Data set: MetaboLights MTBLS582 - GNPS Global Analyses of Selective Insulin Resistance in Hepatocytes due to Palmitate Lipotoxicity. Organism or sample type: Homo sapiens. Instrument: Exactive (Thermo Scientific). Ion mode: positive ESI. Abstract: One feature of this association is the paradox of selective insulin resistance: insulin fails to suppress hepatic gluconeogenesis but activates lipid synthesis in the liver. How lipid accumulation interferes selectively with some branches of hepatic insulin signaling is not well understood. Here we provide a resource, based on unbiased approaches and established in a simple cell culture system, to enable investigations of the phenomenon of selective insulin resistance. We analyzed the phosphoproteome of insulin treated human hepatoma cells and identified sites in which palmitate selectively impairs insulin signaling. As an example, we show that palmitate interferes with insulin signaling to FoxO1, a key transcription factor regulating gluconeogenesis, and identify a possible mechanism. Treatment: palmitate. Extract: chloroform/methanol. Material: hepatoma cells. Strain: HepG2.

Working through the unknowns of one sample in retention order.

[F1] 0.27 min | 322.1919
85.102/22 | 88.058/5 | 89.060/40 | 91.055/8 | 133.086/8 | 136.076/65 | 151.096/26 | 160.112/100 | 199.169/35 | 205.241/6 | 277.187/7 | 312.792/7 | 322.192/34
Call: Low-mass fragments fit 91.055 C7H7+, 89.060 C4H9O2+, 85.102 C6H13+. Formula: undetermined. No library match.

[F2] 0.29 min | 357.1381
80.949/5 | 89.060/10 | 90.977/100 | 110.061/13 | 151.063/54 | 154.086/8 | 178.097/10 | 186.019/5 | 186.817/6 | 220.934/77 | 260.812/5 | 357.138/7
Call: Low-mass fragments fit 110.061 C6H8NO+, 89.060 C4H9O2+. Formula: undetermined. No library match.

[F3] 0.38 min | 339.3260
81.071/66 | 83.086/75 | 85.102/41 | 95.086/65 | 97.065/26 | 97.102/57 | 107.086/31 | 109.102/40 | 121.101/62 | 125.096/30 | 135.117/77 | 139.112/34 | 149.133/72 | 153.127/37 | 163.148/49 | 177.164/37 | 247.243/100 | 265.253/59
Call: Ion formula C22H43O2+; adduct and structure open. Class: Fatty Acyls.
Annotated peaks: 81.071 C6H9+; 83.086 C6H11+; 85.102 C6H13+; 95.086 C7H11+; 97.065 C6H9O+; 97.102 C7H13+; 107.086 C8H11+; 109.102 C8H13+; 121.101 C9H13+; 125.096 C8H13O+; 135.117 C10H15+; 139.112 C9H15O+; 149.133 C11H17+ loss of C11H26O2; 153.127 C10H17O+ loss of C12H26O; 163.148 C12H19+ loss of C10H24O2; 177.164 C13H21+ loss of C9H22O2; 265.253 C18H33O+ loss of C4H10O

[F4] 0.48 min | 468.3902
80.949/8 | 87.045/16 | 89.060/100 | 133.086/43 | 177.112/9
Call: Ion C24H54NO7+, likely [M+NH4]+ of C24H50O7; structure open.
Possible structures for C24H50O7 [M+NH4]+ (probability): 0.15 Hexaethylene glycol monododecyl ether, CCCCCCCCCCCCOCCOCCOCCOCCOCCOCCO; 0.05 CCCCCCCCCCC(C)OCCOCCOCCOCCOCCOCCO (in silico); 0.04 CCCCCCCC(CCCC)OCCOCCOCCOCCOCCOCCO; 0.76 other
Annotated peaks: 87.045 C4H7O2+

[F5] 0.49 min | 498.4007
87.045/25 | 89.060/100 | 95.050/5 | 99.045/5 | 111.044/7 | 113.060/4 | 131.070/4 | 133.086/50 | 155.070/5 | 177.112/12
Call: [M+NH4]+ of C25H52O8; a weak lead is CCCCCCCCCCCOCCOCCOCCOCCOCCOCCOCCO or something close to it. Class: Organooxygen compounds.
Possible structures for C25H52O8 [M+NH4]+ (probability): 0.51 CCCCCCCCCCCOCCOCCOCCOCCOCCOCCOCCO; 0.49 other
Annotated peaks: 87.045 C4H7O2+; 89.060 C4H9O2+; 95.050 C6H7O+; 99.045 C5H7O2+; 111.044 C6H7O2+; 113.060 C6H9O2+; 131.070 C6H11O3+; 133.086 C6H13O3+; 155.070 C8H11O3+; 177.112 C8H17O4+

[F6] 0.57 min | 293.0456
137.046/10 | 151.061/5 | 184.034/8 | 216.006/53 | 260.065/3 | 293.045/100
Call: Best ion formula, uncertain: C18H13S2+.
Possible structures for C18H13S2 [M]+ (probability): 0.19 5-phenylthianthren-5-ium, c1ccc([S+]2c3ccccc3Sc3ccccc32)cc1; 0.81 other
Annotated peaks: 184.034 C12H8S+•; 216.006 C12H8S2+•; 293.045 C18H13S2+ precursor

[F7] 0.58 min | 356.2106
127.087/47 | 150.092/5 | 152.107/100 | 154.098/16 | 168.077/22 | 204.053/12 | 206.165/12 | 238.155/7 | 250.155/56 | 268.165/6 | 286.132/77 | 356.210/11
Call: Low-mass fragments fit 168.077 C7H10N3O2+, 150.092 C9H12NO+, 127.087 C6H11N2O+. Formula: undetermined. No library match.

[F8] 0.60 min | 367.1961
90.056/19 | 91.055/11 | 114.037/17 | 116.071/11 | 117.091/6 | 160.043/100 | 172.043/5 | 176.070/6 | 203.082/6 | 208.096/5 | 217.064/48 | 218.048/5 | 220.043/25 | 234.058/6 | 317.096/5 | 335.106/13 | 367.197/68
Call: Low-mass fragments fit 117.091 C6H13O2+, 116.071 C5H10NO2+, 91.055 C7H7+, 90.056 C3H8NO2+. Formula: undetermined. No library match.

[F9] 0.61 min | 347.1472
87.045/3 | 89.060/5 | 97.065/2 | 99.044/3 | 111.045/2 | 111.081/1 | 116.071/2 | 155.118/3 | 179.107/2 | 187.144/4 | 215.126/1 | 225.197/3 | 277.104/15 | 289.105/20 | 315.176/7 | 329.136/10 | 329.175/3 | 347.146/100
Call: Low-mass fragments fit 116.071 C5H10NO2+, 111.081 C7H11O+, 111.045 C6H7O2+, 99.044 C5H7O2+, 97.065 C6H9O+, 89.060 C4H9O2+, 87.045 C4H7O2+. Formula: undetermined. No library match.

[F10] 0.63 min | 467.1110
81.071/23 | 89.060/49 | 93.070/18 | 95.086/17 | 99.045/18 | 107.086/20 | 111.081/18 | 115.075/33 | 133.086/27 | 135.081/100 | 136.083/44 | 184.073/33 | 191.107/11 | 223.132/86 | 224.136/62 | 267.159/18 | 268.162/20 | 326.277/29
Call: Low-mass fragments fit 115.075 C6H11O2+, 111.081 C7H11O+, 107.086 C8H11+, 99.045 C5H7O2+, 95.086 C7H11+, 93.070 C7H9+, 89.060 C4H9O2+, 81.071 C6H9+. Formula: undetermined. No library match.

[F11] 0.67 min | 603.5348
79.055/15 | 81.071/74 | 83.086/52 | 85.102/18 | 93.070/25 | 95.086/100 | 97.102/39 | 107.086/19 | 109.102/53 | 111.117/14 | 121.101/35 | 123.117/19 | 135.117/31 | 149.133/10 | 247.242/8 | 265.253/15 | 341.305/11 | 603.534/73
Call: Best ion formula, uncertain: C39H71O4+.
Annotated peaks: 79.055 C6H7+; 81.071 C6H9+; 83.086 C6H11+; 85.102 C6H13+; 93.070 C7H9+; 95.086 C7H11+; 97.102 C7H13+; 107.086 C8H11+; 109.102 C8H13+; 111.117 C8H15+; 121.101 C9H13+; 123.117 C9H15+; 135.117 C10H15+; 149.133 C11H17+; 247.242 C18H31+; 265.253 C18H33O+; 341.305 C21H41O3+; 603.534 C39H71O4+ precursor

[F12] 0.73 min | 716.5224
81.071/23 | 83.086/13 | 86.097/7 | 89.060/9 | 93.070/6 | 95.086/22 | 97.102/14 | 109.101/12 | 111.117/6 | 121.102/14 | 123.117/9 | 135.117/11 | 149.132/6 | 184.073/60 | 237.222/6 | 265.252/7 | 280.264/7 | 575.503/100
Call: Ion formula C39H75NO8P+; adduct and structure open. Class: Glycerophospholipids.
Annotated peaks: 81.071 C6H9+; 83.086 C6H11+; 86.097 C5H12N+; 93.070 C7H9+; 95.086 C7H11+; 97.102 C7H13+; 109.101 C8H13+; 111.117 C8H15+; 121.102 C9H13+; 123.117 C9H15+; 135.117 C10H15+; 149.132 C11H17+; 184.073 C5H15NO4P+; 237.222 C16H29O+; 280.264 C18H34NO+

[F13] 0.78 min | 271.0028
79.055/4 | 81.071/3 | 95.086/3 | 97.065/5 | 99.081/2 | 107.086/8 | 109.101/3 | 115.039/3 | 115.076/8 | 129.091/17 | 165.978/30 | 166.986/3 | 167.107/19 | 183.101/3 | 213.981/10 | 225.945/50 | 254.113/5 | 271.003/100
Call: Losses from the precursor: C2H7N to 225.945. Low-mass fragments fit 79.055 C6H7+. Formula: undetermined. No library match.

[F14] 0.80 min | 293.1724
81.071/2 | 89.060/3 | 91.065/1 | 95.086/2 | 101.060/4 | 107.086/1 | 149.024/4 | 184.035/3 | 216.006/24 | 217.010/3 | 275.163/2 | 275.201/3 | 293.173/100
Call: Best ion formula, uncertain: C15H26NaO4+. The call may need more than this one scan.

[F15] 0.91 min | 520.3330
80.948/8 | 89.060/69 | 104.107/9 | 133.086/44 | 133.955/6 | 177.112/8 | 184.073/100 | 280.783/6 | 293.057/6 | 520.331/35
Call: Low-mass fragments fit 104.107 C5H14NO+, 89.060 C4H9O2+. Formula: undetermined. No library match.

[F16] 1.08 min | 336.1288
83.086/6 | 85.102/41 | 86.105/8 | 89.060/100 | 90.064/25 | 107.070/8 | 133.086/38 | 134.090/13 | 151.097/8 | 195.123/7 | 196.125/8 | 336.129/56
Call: Candidate ion formulas, none certain: C13H22NO9+, score 0.85. Assuming C13H22NO9+: peaks explained: 195.123 C8H19O5+, 151.097 C6H15O4+, 133.086 C6H13O3+, 107.070 C4H11O3+, 89.060 C4H9O2+, 85.102 C6H13+, 83.086 C6H11+. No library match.

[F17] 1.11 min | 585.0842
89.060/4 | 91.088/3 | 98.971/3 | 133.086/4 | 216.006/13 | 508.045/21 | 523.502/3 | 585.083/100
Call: Low-mass fragments fit 133.086 C6H13O3+, 89.060 C4H9O2+. Formula: undetermined. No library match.

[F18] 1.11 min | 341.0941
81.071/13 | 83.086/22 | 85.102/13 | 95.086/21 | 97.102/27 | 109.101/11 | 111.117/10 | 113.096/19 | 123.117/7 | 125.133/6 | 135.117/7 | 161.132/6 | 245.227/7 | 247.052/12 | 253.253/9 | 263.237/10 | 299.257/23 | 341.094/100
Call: Low-mass fragments fit 135.117 C10H15+, 125.133 C9H17+, 123.117 C9H15+, 113.096 C7H13O+, 111.117 C8H15+, 109.101 C8H13+, 97.102 C7H13+, 95.086 C7H11+, 85.102 C6H13+, 83.086 C6H11+, 81.071 C6H9+. Formula: undetermined. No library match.

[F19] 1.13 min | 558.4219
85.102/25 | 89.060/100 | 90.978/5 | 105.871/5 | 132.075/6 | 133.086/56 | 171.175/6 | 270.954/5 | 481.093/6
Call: Tentatively CCCCCCCCCOCCOCCOCCOCCOCCOCCOCCOCCOCCO (C27H56O10, [M+NH4]+).
Possible structures for C27H56O10 [M+NH4]+ (probability): 0.66 CCCCCCCCCOCCOCCOCCOCCOCCOCCOCCOCCOCCO; 0.34 other
Annotated peaks: 85.102 C6H13+; 89.060 C4H9O2+; 133.086 C6H13O3+; 171.175 C11H23O+

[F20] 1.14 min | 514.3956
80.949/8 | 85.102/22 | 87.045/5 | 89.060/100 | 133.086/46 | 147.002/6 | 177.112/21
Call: Tentatively CCCCCCCCCOCCOCCOCCOCCOCCOCCOCCOCCO (C25H52O9, [M+NH4]+). Class: Organooxygen compounds.
Possible structures for C25H52O9 [M+NH4]+ (probability): 0.56 CCCCCCCCCOCCOCCOCCOCCOCCOCCOCCOCCO; 0.44 other
Annotated peaks: 85.102 C6H13+; 87.045 C4H7O2+; 89.060 C4H9O2+; 133.086 C6H13O3+; 177.112 C8H17O4+

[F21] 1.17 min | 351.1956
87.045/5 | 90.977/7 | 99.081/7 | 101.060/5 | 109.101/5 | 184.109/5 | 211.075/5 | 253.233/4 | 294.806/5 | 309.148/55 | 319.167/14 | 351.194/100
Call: Low-mass fragments fit 109.101 C8H13+, 101.060 C5H9O2+, 99.081 C6H11O+, 87.045 C4H7O2+. Formula: undetermined. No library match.

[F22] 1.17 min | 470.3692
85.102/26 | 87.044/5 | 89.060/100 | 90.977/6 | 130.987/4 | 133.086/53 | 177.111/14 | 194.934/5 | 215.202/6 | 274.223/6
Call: Tentatively CCCCCCCCCOCCOCCOCCOCCOCCOCCOCCO (C23H48O8, [M+NH4]+). Class: Organooxygen compounds.
Possible structures for C23H48O8 [M+NH4]+ (probability): 0.60 CCCCCCCCCOCCOCCOCCOCCOCCOCCOCCO; 0.40 other
Annotated peaks: 85.102 C6H13+; 87.044 C4H7O2+; 89.060 C4H9O2+; 133.086 C6H13O3+; 215.202 C13H27O2+

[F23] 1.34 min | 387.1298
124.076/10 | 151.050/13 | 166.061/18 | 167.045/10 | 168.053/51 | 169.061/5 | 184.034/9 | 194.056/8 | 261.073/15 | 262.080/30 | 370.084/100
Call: Low-mass fragments fit 169.061 C7H9N2O3+, 124.076 C7H10NO+. Formula: undetermined. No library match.

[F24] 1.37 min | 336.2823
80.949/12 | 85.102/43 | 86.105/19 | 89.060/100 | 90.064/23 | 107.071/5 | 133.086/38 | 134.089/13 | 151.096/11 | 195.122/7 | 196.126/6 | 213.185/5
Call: Low-mass fragments fit 107.071 C4H11O3+, 89.060 C4H9O2+, 85.102 C6H13+. Formula: undetermined. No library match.

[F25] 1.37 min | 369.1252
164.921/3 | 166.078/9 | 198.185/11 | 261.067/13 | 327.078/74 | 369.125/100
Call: Best ion formula, uncertain: C21H22O4P+.
